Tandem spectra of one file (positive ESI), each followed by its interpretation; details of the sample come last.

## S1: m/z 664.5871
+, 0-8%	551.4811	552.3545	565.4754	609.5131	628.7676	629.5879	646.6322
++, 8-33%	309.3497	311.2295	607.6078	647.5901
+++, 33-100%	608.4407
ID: Best ion formula, uncertain: C41H78NO5+. Much of the strong signal is not assigned to this ion. Elutes at 3672 s.

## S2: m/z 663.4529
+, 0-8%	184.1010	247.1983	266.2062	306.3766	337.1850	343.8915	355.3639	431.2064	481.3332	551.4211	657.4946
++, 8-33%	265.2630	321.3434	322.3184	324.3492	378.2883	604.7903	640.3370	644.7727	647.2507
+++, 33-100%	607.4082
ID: Ion formula C42H64O4P+; adduct and structure open. This scan alone may not settle the call. Elutes at 3674 s.

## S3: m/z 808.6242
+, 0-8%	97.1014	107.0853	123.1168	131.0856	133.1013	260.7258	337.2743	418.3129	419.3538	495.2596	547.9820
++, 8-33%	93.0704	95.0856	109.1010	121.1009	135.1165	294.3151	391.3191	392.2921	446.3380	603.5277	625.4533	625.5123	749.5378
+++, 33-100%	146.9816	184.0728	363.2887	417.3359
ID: Best ion formula, uncertain: C47H87NO7P+. Estimated probability 0.77. Elutes at 3677 s.
Annotated peaks: 446.3380 C24H49NO4P+; 417.3359 C27H45O3+; 392.2921 C20H43NO4P+; 391.3191 C25H43O3+; 363.2887 C23H39O3+; 337.2743 C21H37O3+; 294.3151 C20H40N+; 184.0728 C5H15NO4P+; 135.1165 C10H15+; 133.1013 C10H13+; 131.0856 C10H11+; 123.1168 C9H15+; 121.1009 C9H13+; 109.1010 C8H13+; 107.0853 C8H11+; 97.1014 C7H13+; 95.0856 C7H11+; 93.0704 C7H9+

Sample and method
Species: Homo sapiens
Acquired on: LTQ Orbitrap Velos
Preparation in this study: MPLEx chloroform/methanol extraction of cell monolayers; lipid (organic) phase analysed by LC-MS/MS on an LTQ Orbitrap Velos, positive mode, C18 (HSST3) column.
Strain: Calu-3
Treatment: pandemic H1N1 influenza virus (Cal04)
Material: cultured lung cells, lipid extract
Method: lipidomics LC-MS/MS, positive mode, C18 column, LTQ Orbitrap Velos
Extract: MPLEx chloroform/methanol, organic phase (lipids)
Time: 36 h
Study: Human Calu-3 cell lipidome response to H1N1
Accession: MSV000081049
